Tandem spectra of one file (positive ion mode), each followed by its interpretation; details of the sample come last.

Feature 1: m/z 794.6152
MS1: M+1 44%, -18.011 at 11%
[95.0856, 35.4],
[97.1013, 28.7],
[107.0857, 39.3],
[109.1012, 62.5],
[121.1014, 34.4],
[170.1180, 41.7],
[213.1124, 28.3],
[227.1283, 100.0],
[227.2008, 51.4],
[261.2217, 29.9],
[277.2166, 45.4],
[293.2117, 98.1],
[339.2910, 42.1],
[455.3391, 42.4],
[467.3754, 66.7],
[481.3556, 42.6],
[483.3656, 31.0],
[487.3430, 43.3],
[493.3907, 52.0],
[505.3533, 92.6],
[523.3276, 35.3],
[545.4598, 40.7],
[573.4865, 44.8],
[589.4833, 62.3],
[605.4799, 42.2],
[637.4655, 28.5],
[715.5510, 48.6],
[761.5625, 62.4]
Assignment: Ion formula probably C46H84NO9+. This ion alone may not settle the call. (p = 0.77). RT = 4.7 min Collision energy 35.
Annotated peaks: 715.5510 = C44H75O7+ (C2H9NO2 lost); 637.4655 = C37H65O8+ (C9H19NO lost); 605.4799 = C37H65O6+ (C9H19NO3 lost); 589.4833 = C37H65O5+; 573.4865 = C37H65O4+; 523.3276 = C29H47O8+; 505.3533 = C30H49O6+; 493.3907 = C30H53O5+; 467.3754 = C28H51O5+; 455.3391 = C26H47O6+; 339.2910 = C21H39O3+; 293.2117 = C18H29O3+; 277.2166 = C18H29O2+; 261.2217 = C18H29O+; 227.2008 = C14H27O2+; 227.1283 = C12H19O4+; 213.1124 = C11H17O4+; 170.1180 = C9H16NO2+; 109.1012 = C8H13+; 107.0857 = C8H11+; 97.1013 = C7H13+; 95.0856 = C7H11+

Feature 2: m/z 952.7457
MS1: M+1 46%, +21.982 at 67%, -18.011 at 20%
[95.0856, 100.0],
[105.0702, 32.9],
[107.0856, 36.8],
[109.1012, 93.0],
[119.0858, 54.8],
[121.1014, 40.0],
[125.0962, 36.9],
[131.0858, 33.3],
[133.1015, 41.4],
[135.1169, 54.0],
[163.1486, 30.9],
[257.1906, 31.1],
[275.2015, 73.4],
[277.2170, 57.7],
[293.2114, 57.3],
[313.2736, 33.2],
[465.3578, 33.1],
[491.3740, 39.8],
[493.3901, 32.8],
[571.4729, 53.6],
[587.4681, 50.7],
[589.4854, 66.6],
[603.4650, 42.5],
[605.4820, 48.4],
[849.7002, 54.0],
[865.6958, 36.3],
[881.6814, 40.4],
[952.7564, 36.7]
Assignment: Small ions: 163.1486 C12H19+, 133.1015 C10H13+, 131.0858 C10H11+, 125.0962 C8H13O+, 119.0858 C9H11+, 109.1012 C8H13+, 107.0856 C8H11+, 105.0702 C8H9+, 95.0856 C7H11+. RT = 4.7 min Collision energy 35.

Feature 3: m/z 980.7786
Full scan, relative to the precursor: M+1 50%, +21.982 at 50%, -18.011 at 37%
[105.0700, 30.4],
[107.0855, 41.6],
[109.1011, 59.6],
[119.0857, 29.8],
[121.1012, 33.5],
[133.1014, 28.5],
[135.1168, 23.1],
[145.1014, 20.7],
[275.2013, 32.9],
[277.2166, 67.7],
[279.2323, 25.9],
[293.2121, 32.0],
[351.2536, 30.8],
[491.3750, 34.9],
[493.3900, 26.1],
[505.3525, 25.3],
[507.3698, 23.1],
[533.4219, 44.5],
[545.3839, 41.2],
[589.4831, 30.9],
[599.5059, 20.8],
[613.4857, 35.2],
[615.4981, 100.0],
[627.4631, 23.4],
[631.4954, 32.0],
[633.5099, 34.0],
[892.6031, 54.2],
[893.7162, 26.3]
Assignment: Small ions: 145.1014 C11H13+, 133.1014 C10H13+, 119.0857 C9H11+, 109.1011 C8H13+, 107.0855 C8H11+, 105.0700 C8H9+. RT = 4.8 min Collision energy 35.

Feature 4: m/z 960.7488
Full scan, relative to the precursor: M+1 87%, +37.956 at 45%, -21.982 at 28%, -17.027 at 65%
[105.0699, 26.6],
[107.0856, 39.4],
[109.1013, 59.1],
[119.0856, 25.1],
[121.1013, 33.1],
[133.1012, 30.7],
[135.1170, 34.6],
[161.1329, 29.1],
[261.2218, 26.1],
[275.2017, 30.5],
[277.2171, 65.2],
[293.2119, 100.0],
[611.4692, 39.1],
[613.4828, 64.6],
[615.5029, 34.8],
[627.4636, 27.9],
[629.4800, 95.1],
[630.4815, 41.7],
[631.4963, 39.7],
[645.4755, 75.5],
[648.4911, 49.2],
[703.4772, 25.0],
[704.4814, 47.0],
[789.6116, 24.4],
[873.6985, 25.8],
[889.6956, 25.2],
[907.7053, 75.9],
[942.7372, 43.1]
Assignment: Neutral losses: H2O to 942.7372. Small ions: 161.1329 C12H17+, 133.1012 C10H13+, 119.0856 C9H11+, 109.1013 C8H13+, 107.0856 C8H11+, 105.0699 C8H9+. RT = 4.8 min Collision energy 35.

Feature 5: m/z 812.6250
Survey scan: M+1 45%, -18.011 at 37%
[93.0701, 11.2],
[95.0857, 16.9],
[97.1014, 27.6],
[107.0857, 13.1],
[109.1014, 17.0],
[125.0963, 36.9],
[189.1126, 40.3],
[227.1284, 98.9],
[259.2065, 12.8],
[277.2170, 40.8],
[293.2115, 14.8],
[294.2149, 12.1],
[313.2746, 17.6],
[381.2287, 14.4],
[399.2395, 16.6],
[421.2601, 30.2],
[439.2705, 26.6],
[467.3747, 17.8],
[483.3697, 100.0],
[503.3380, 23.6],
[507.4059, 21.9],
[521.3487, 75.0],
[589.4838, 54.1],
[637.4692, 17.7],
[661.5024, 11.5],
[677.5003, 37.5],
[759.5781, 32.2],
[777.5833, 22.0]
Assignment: C46H86NO10+; most likely C46H82O10 as [M+NH4]+. No structure assigned. (p = 0.82). RT = 4.8 min Collision energy 35.
Annotated peaks: 759.5781 = C46H79O8+ (2 H2O + NH3 lost); 637.4692 = C37H65O8+ (C9H21NO2 lost); 589.4838 = C37H65O5+; 507.4059 = C31H55O5+; 483.3697 = C28H51O6+; 467.3747 = C28H51O5+; 439.2705 = C24H39O7+; 421.2601 = C24H37O6+; 399.2395 = C21H35O7+; 381.2287 = C21H33O6+; 313.2746 = C19H37O3+; 293.2115 = C18H29O3+; 277.2170 = C18H29O2+; 259.2065 = C18H27O+; 227.1284 = C12H19O4+; 189.1126 = C9H17O4+; 125.0963 = C8H13O+; 109.1014 = C8H13+; 107.0857 = C8H11+; 97.1014 = C7H13+; 95.0857 = C7H11+; 93.0701 = C7H9+

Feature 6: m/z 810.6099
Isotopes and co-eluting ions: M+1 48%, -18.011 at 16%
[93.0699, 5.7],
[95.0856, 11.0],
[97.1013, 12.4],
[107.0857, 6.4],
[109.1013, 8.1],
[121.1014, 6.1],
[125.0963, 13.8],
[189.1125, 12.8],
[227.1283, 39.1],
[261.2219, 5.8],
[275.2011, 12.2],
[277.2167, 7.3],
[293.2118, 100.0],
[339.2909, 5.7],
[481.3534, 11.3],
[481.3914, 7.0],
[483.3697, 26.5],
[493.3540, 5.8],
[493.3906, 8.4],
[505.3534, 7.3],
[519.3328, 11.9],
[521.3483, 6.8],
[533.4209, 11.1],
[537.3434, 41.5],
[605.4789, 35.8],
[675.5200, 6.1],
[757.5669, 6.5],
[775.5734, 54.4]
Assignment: Neutral losses: H2O + NH3 to 775.5734. Small ions: 125.0963 C8H13O+, 109.1013 C8H13+, 107.0857 C8H11+, 97.1013 C7H13+, 95.0856 C7H11+, 93.0699 C7H9+. RT = 4.8 min Collision energy 35.

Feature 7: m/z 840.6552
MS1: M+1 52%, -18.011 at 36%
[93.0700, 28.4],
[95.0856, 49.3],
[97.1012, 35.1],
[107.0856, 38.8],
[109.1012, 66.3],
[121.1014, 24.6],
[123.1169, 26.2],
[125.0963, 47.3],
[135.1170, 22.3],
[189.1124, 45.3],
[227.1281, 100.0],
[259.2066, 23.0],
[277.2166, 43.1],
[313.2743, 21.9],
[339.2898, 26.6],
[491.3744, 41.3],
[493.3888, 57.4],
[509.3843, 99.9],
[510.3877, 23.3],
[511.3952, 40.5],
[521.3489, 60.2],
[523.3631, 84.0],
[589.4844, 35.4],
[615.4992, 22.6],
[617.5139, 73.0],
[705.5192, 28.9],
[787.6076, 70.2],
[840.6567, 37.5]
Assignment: Small ions: 125.0963 C8H13O+, 123.1169 C9H15+, 109.1012 C8H13+, 107.0856 C8H11+, 97.1012 C7H13+, 95.0856 C7H11+, 93.0700 C7H9+. RT = 4.8 min Collision energy 35.

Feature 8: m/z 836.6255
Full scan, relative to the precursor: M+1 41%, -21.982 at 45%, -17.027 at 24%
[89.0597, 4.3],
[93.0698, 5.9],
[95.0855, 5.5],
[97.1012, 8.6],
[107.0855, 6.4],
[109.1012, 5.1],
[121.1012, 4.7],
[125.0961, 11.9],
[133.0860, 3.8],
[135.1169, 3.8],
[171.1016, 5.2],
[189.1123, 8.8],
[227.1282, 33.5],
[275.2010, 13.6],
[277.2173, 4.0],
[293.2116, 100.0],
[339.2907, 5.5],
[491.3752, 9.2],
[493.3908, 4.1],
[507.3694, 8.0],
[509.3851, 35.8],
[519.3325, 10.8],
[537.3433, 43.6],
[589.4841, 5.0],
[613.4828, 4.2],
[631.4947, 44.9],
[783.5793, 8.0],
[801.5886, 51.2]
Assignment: Neutral losses: H2O + NH3 to 801.5886. Small ions: 171.1016 C9H15O3+, 125.0961 C8H13O+, 109.1012 C8H13+, 107.0855 C8H11+, 97.1012 C7H13+, 95.0855 C7H11+, 93.0698 C7H9+. RT = 4.8 min Collision energy 35.

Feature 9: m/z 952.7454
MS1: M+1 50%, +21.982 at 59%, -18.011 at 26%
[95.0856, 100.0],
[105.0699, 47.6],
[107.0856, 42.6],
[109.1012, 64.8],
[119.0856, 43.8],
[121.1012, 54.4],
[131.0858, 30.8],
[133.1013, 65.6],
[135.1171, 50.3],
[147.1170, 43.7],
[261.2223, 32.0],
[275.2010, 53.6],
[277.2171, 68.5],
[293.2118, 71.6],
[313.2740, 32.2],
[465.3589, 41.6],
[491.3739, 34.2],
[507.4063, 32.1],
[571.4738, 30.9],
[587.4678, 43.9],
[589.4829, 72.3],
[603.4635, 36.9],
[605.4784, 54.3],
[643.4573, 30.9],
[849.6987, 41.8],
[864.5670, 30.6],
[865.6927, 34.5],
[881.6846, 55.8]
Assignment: Small ions: 147.1170 C11H15+, 133.1013 C10H13+, 131.0858 C10H11+, 119.0856 C9H11+, 109.1012 C8H13+, 107.0856 C8H11+, 105.0699 C8H9+, 95.0856 C7H11+. RT = 4.8 min Collision energy 35.

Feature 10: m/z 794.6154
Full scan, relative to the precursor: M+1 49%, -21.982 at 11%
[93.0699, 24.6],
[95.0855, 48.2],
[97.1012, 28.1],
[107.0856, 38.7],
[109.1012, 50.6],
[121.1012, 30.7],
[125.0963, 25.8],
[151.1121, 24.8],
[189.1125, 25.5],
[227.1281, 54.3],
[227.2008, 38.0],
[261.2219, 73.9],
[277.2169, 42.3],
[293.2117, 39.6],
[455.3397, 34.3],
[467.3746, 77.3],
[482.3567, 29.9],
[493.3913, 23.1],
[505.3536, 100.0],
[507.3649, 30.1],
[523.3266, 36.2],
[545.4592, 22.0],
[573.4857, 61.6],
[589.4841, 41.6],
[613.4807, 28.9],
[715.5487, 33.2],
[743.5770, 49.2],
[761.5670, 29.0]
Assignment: Ion formula probably C46H84NO9+. This ion alone may not settle the call. (p = 0.78). RT = 4.8 min Collision energy 35.
Annotated peaks: 715.5487 = C44H75O7+ (C2H9NO2 lost); 589.4841 = C37H65O5+; 573.4857 = C37H65O4+; 545.4592 = C35H61O4+; 523.3266 = C29H47O8+; 505.3536 = C30H49O6+; 493.3913 = C30H53O5+; 467.3746 = C28H51O5+; 293.2117 = C18H29O3+; 277.2169 = C18H29O2+; 261.2219 = C18H29O+; 227.2008 = C14H27O2+; 227.1281 = C12H19O4+; 189.1125 = C9H17O4+; 151.1121 = C10H15O+; 125.0963 = C8H13O+; 109.1012 = C8H13+; 107.0856 = C8H11+; 97.1012 = C7H13+; 95.0855 = C7H11+; 93.0699 = C7H9+

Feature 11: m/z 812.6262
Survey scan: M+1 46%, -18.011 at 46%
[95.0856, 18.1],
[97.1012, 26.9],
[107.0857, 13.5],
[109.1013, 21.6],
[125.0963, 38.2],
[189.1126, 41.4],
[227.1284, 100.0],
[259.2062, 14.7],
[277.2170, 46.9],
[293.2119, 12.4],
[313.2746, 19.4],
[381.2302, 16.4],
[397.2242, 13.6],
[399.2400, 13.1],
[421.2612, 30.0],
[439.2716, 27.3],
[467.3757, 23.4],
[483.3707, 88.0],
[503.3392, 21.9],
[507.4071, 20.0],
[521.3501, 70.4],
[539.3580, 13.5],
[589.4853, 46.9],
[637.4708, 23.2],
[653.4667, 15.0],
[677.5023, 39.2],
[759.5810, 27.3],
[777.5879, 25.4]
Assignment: Ion formula probably C46H86NO10+. (p = 0.83). RT = 4.9 min Collision energy 35.
Annotated peaks: 777.5879 = C46H81O9+ (H2O + NH3 lost); 759.5810 = C46H79O8+ (2 H2O + NH3 lost); 637.4708 = C37H65O8+ (C9H21NO2 lost); 589.4853 = C37H65O5+; 539.3580 = C30H51O8+; 439.2716 = C27H37NO4+•; 421.2612 = C27H35NO3+•; 399.2400 = C24H33NO4+•; 381.2302 = C24H31NO3+•; 313.2746 = C19H37O3+; 293.2119 = C18H29O3+; 277.2170 = C18H29O2+; 259.2062 = C18H27O+; 227.1284 = C12H19O4+; 189.1126 = C9H17O4+; 125.0963 = C8H13O+; 109.1013 = C8H13+; 107.0857 = C8H11+; 97.1012 = C7H13+; 95.0856 = C7H11+

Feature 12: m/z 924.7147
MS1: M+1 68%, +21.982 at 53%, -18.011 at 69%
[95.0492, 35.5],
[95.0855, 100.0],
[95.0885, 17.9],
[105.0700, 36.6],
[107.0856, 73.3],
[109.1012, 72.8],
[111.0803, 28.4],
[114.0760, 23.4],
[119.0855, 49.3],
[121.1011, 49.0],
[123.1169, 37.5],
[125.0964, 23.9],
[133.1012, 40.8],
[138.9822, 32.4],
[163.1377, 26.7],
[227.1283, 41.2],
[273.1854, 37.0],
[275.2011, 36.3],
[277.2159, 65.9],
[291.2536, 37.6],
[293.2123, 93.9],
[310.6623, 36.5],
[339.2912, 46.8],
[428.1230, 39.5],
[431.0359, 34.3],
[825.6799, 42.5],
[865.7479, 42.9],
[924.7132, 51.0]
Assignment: Small ions: 133.1012 C10H13+, 125.0964 C8H13O+, 123.1169 C9H15+, 119.0855 C9H11+, 109.1012 C8H13+, 107.0856 C8H11+, 105.0700 C8H9+, 95.0855 C7H11+, 95.0492 C6H7O+. RT = 4.9 min Collision energy 35.

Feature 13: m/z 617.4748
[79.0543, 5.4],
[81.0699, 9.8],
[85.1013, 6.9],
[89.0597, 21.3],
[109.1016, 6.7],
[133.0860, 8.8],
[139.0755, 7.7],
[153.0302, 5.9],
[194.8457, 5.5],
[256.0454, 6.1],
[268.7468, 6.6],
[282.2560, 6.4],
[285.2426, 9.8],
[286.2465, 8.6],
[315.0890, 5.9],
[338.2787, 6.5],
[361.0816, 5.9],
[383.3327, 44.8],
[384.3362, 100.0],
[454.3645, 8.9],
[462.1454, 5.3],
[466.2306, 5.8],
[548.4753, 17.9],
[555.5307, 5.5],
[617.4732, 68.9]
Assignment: C36H66NaO6+; most likely C36H66O6 as [M+Na]+. No structure assigned. This scan alone may not settle the call. (p = 0.82). RT = 4.9 min Collision energy 35.
Annotated peaks: 617.4732 = precursor; 285.2426 = C17H33O3+; 139.0755 = C8H11O2+; 109.1016 = C8H13+; 85.1013 = C6H13+; 81.0699 = C6H9+; 79.0543 = C6H7+

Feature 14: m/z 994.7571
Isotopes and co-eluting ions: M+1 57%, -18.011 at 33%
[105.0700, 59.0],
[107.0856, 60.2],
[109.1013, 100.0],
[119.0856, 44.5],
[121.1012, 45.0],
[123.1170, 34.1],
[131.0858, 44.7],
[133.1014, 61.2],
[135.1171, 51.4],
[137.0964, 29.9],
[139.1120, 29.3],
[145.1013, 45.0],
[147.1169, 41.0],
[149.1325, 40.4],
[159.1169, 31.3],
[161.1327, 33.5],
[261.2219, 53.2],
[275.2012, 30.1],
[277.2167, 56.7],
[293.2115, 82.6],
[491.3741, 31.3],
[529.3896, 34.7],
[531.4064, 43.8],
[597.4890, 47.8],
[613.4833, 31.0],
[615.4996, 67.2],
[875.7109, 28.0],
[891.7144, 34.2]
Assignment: Small ions: 161.1327 C12H17+, 159.1169 C12H15+, 149.1325 C11H17+, 147.1169 C11H15+, 145.1013 C11H13+, 139.1120 C9H15O+, 137.0964 C9H13O+, 133.1014 C10H13+, 131.0858 C10H11+, 123.1170 C9H15+, 119.0856 C9H11+, 109.1013 C8H13+, 107.0856 C8H11+, 105.0700 C8H9+. RT = 4.9 min Collision energy 35.

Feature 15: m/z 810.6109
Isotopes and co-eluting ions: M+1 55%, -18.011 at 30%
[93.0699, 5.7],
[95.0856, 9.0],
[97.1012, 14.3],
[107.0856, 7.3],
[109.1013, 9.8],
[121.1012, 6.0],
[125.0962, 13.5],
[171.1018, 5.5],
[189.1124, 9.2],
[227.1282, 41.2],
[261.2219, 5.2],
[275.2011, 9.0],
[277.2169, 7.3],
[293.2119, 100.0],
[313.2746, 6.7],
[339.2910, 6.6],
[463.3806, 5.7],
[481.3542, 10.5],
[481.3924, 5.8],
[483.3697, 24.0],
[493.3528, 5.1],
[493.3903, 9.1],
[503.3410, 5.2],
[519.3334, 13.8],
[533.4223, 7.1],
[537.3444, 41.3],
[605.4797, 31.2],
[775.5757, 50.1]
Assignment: Small ions: 171.1018 C9H15O3+, 125.0962 C8H13O+, 109.1013 C8H13+, 107.0856 C8H11+, 97.1012 C7H13+, 95.0856 C7H11+, 93.0699 C7H9+. RT = 4.9 min Collision energy 35.

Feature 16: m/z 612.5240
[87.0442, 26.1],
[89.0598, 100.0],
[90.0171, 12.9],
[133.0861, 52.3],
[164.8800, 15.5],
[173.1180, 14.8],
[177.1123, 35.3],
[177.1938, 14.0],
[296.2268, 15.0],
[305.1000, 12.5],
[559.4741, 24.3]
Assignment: Ion formula probably C36H70NO6+. This scan alone may not settle the call. (p = 0.62). RT = 4.9 min Collision energy 35.
Annotated peaks: 559.4741 = C36H63O4+ (2 H2O + NH3 lost); 173.1180 = C9H17O3+; 87.0442 = C4H7O2+

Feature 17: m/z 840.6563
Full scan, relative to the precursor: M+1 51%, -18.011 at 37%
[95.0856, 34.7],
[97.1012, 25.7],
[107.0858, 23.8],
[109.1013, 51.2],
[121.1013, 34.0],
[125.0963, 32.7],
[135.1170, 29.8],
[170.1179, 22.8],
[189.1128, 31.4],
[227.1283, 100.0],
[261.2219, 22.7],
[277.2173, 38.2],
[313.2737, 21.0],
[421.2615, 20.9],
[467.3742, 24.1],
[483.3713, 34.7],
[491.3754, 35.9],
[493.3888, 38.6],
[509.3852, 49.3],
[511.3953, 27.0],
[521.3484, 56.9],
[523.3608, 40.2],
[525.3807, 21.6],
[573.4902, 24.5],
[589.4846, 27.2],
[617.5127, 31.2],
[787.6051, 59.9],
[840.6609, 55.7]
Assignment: Small ions: 170.1179 C9H16NO2+, 125.0963 C8H13O+, 109.1013 C8H13+, 107.0858 C8H11+, 97.1012 C7H13+, 95.0856 C7H11+. RT = 4.9 min Collision energy 35.

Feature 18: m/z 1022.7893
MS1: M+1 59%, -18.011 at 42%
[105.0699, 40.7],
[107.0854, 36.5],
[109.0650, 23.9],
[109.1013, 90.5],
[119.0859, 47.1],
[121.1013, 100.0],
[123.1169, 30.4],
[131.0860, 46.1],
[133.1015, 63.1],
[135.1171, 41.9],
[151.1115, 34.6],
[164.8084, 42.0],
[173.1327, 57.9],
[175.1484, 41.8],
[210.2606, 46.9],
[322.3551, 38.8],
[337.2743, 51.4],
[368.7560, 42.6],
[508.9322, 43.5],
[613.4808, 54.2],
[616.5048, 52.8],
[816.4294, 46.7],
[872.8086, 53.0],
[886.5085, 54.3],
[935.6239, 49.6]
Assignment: Ion formula probably C59H108NO12+. (p = 0.59). RT = 4.9 min Collision energy 35.
Annotated peaks: 872.8086 = C56H106NO5+ (C3H2O7 lost); 616.5048 = C39H68O5+•; 613.4808 = C39H65O5+; 337.2743 = C21H37O3+; 175.1484 = C13H19+; 173.1327 = C13H17+; 151.1115 = C10H15O+; 133.1015 = C10H13+; 131.0860 = C10H11+; 123.1169 = C9H15+; 119.0859 = C9H11+; 109.1013 = C8H13+; 109.0650 = C7H9O+; 107.0854 = C8H11+; 105.0699 = C8H9+

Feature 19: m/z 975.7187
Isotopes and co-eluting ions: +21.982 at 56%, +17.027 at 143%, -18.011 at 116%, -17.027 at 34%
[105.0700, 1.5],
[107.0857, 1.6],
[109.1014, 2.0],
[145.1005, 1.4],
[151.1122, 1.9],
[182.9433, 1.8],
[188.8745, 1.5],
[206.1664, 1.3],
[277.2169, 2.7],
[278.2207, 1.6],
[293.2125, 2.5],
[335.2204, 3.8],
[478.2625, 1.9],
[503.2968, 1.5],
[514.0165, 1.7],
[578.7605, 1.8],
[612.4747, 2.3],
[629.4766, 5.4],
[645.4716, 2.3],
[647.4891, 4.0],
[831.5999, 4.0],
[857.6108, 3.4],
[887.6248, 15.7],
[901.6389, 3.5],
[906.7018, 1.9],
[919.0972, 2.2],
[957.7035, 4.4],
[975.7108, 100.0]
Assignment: Neutral losses: H2O to 957.7035. Small ions: 151.1122 C10H15O+, 109.1014 C8H13+, 107.0857 C8H11+, 105.0700 C8H9+. RT = 4.9 min Collision energy 35.

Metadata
Organism or sample type: Homo sapiens
Instrument: Obitrap ID-X Tribrid
Study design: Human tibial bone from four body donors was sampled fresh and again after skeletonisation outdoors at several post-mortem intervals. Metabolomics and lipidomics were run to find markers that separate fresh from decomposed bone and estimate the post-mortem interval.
Run details: clinical group: deceased body donor; decomposition stage: Fresh; method: reversed-phase C18, positive ESI, lipidomics; time: 2-10 days (fresh, pre-placement); material: tibial bone
Dataset: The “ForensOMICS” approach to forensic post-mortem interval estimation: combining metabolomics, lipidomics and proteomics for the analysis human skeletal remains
